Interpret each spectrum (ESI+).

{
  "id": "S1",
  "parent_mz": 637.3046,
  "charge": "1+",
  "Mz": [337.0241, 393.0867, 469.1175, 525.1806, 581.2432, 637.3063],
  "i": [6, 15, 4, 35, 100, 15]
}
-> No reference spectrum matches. Candidate ion formulas, none certain: C29H49O15+, score 0.74. Top candidate: [M+H]+ of C29H48O15. If C29H49O15+: assigned ions: 581.2432 C25H41O15+, 525.1806 C21H33O15+, 469.1175 C17H25O15+, 393.0867 C11H21O15+, 337.0241 C7H13O15+. Losses from the precursor: C4H8 to 581.2432. Eluted at 498 s.

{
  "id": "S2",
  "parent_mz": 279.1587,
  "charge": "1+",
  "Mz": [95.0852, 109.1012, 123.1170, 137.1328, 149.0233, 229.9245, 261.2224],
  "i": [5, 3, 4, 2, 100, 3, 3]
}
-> Tentatively Dibutyl phthalate, CCCCOC(=O)c1ccccc1C(=O)OCCCC or a related isomer (C16H22O4, [M+H]+). Class: Benzene and substituted derivatives. Eluted at 499 s.
Peak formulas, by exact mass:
149.0233 = C8H5O3+
123.1170 = C9H15+
95.0852 = C7H11+
Ranked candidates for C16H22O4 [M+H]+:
Dibutyl phthalate, CCCCOC(=O)c1ccccc1C(=O)OCCCC 0.52
Diisobutyl phthalate, CC(C)COC(=O)c1ccccc1C(=O)OCC(C)C 0.07
MEHP, CCCCC(CC)COC(=O)c1ccccc1C(=O)O 0.05
none of these 0.36

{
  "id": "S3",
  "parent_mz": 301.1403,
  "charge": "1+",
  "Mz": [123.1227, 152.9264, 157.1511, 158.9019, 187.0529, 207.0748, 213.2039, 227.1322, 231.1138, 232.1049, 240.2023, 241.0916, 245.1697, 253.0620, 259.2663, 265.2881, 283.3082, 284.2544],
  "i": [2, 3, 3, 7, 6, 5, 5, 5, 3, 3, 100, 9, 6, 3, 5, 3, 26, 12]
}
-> Composition C16H22NaO4+; not identified further. This ion alone may not settle the call. Some main peaks are unassigned, so the spectrum may be mixed. Eluted at 502 s.

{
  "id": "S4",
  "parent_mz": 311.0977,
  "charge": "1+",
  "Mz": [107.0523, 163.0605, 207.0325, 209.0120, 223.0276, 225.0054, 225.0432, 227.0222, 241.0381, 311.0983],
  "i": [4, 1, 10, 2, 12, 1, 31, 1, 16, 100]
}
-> Likely siloxane background ion. Eluted at 503 s.

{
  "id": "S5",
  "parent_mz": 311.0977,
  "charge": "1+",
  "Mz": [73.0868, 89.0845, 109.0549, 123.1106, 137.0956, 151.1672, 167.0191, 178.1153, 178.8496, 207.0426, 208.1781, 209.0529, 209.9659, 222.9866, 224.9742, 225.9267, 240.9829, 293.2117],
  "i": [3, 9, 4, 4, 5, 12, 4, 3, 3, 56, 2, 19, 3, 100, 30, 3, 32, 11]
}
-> Likely siloxane background ion. This scan alone may not settle the call. Eluted at 503 s.

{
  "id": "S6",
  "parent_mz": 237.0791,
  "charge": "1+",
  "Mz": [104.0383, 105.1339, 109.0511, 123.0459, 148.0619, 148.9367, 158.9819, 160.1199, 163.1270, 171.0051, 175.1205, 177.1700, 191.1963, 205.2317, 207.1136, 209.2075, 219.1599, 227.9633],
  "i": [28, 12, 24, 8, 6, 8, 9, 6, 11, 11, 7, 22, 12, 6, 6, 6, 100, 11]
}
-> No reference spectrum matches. Formula: undetermined. By mass alone: 109.0511 C4H5N4+. Eluted at 504 s.

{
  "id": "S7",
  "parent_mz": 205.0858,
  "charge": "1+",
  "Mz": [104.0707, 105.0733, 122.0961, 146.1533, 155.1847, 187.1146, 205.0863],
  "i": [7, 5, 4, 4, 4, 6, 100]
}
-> Ion formula probably C12H13O3+. This scan alone may not settle the call. Eluted at 507 s.

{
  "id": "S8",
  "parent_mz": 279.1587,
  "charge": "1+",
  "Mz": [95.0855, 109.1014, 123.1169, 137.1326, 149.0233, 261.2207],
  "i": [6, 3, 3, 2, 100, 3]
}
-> Tentatively Dibutyl phthalate, CCCCOC(=O)c1ccccc1C(=O)OCCCC or a related isomer (C16H22O4, [M+H]+). Class: Benzene and substituted derivatives. Eluted at 508 s.
Peak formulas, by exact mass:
149.0233 = C8H5O3+
95.0855 = C7H11+
Ranked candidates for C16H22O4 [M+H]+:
Dibutyl phthalate, CCCCOC(=O)c1ccccc1C(=O)OCCCC 0.51
Diisobutyl phthalate, CC(C)COC(=O)c1ccccc1C(=O)OCC(C)C 0.07
MEHP, CCCCC(CC)COC(=O)c1ccccc1C(=O)O 0.05
none of these 0.37

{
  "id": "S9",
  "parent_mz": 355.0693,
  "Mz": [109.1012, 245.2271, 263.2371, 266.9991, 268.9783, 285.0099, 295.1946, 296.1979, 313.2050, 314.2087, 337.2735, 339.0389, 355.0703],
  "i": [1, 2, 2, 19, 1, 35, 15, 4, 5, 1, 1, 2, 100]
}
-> Likely siloxane background ion. Eluted at 518 s.

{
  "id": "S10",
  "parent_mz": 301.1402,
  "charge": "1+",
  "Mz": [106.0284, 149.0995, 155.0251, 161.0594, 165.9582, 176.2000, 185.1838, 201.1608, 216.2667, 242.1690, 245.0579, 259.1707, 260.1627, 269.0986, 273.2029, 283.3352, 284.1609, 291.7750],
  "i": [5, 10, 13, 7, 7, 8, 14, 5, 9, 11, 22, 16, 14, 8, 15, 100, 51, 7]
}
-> Ion formula probably C16H22NaO4+. This scan alone may not settle the call. Eluted at 521 s.

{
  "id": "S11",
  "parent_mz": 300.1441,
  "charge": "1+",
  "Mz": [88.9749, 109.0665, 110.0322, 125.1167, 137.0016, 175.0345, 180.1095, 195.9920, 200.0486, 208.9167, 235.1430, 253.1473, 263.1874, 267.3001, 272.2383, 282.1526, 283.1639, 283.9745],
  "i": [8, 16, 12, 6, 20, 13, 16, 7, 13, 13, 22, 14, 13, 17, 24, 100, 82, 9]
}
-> Ion formula probably C15H18N5O2+. This scan alone may not settle the call. Some main peaks are unassigned, so the spectrum may be mixed. Eluted at 521 s.

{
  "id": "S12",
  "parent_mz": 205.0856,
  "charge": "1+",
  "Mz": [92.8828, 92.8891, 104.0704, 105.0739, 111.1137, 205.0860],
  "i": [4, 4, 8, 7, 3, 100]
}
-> Ion formula probably C12H13O3+. This scan alone may not settle the call. Eluted at 524 s.

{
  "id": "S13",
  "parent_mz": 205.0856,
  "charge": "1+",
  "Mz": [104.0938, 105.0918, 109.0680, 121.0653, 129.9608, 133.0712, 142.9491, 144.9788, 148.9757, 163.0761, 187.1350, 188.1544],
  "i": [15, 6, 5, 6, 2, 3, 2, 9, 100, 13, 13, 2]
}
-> Ion formula probably C12H13O3+. This scan alone may not settle the call. Some main peaks are unassigned, so the spectrum may be mixed. Eluted at 525 s.

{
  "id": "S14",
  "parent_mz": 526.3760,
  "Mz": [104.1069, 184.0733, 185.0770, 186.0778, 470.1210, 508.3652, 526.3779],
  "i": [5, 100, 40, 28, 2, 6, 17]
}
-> Ion formula probably C26H55NO7P+. The selected precursor is its M+2 isotope peak. Eluted at 525 s.

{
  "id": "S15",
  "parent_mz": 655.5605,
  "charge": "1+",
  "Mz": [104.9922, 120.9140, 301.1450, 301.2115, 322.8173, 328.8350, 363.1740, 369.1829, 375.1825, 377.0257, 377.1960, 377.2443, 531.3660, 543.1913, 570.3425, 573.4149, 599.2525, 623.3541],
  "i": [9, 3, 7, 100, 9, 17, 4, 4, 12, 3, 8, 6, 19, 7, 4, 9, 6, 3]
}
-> Ion formula probably C38H75N2O6+. This scan alone may not settle the call. Eluted at 528 s.
Peak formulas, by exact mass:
301.2115 = C15H29N2O4+

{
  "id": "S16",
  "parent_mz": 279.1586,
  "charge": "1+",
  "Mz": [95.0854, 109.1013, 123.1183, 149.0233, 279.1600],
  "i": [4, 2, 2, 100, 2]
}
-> Tentatively Dibutyl phthalate, CCCCOC(=O)c1ccccc1C(=O)OCCCC or a related isomer (C16H22O4, [M+H]+). Class: Benzene and substituted derivatives. Eluted at 532 s.
Peak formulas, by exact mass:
279.1600 = C16H23O4+ (precursor)
149.0233 = C8H5O3+
Ranked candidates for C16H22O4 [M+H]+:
Dibutyl phthalate, CCCCOC(=O)c1ccccc1C(=O)OCCCC 0.52
Diisobutyl phthalate, CC(C)COC(=O)c1ccccc1C(=O)OCC(C)C 0.07
MEHP, CCCCC(CC)COC(=O)c1ccccc1C(=O)O 0.05
none of these 0.36

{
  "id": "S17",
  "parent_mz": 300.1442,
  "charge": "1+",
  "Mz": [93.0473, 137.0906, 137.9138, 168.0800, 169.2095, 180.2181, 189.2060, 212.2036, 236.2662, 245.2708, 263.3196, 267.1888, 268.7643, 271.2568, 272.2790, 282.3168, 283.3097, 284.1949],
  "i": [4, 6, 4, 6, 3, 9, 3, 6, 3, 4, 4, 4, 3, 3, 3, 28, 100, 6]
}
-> Ion formula probably C15H18N5O2+. This scan alone may not settle the call. Some main peaks are unassigned, so the spectrum may be mixed. Eluted at 538 s.

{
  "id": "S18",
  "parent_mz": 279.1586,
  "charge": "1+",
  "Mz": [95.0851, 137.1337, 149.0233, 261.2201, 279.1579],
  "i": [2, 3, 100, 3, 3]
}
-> Tentatively Dibutyl phthalate, CCCCOC(=O)c1ccccc1C(=O)OCCCC or a related isomer (C16H22O4, [M+H]+). Class: Benzene and substituted derivatives. Eluted at 542 s.
Peak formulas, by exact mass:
279.1579 = C16H23O4+ (precursor)
149.0233 = C8H5O3+
Ranked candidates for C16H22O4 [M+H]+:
Dibutyl phthalate, CCCCOC(=O)c1ccccc1C(=O)OCCCC 0.52
Diisobutyl phthalate, CC(C)COC(=O)c1ccccc1C(=O)OCC(C)C 0.07
MEHP, CCCCC(CC)COC(=O)c1ccccc1C(=O)O 0.05
none of these 0.36

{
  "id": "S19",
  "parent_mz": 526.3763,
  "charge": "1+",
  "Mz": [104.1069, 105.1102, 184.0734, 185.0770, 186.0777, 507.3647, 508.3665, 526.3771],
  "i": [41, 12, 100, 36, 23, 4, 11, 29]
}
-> Composition C26H55NO7P+; not identified further. Class: Glycerophospholipids. The selected precursor is its M+2 isotope peak. Eluted at 542 s.

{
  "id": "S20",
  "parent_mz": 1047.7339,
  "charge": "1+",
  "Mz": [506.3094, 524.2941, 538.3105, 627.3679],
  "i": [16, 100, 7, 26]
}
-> Ion formula probably C52H109N2O14P2+. This scan alone may not settle the call. Some main peaks are unassigned, so the spectrum may be mixed. Eluted at 544 s.

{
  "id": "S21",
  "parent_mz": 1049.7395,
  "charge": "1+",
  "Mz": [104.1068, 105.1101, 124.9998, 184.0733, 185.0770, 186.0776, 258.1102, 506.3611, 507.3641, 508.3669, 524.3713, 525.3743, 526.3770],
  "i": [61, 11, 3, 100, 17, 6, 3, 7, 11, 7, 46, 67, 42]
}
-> Ion formula probably C52H109N2O14P2+. The selected precursor is its M+2 isotope peak. Eluted at 546 s.

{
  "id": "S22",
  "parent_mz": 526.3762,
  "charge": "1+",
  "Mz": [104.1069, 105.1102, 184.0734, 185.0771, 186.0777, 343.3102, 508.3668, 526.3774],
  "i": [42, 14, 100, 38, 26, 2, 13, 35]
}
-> Composition C26H55NO7P+; not identified further. Class: Glycerophospholipids. The selected precursor is its M+2 isotope peak. Eluted at 552 s.

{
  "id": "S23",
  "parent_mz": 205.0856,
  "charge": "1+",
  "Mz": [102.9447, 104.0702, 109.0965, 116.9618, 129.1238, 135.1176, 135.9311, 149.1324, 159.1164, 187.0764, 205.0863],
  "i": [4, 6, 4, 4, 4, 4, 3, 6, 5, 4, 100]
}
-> Composition C12H13O3+; not identified further. This scan alone may not settle the call. Eluted at 556 s.

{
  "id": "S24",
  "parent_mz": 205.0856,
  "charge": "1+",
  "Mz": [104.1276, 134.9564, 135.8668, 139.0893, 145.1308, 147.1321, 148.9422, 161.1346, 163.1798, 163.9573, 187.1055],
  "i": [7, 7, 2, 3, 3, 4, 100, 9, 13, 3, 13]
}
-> Ion formula probably C12H13O3+. This scan alone may not settle the call. Some main peaks are unassigned, so the spectrum may be mixed. Eluted at 556 s.

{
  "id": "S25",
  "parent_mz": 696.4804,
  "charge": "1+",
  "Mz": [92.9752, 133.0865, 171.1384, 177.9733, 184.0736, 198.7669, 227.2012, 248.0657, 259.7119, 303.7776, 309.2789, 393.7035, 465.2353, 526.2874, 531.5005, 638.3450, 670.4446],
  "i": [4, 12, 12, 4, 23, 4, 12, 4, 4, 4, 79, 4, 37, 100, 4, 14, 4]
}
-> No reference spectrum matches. Formula: undetermined. By mass alone: 171.1384 C10H19O2+, 133.0865 C6H13O3+. Eluted at 560 s.

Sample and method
Mass spectrometer: LTQ Velos ETD
Study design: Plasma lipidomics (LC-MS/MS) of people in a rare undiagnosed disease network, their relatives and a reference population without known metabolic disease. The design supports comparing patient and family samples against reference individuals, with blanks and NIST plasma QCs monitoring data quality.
Method: LC-MS/MS lipidomics positive mode
Run type: pooled QC
Project: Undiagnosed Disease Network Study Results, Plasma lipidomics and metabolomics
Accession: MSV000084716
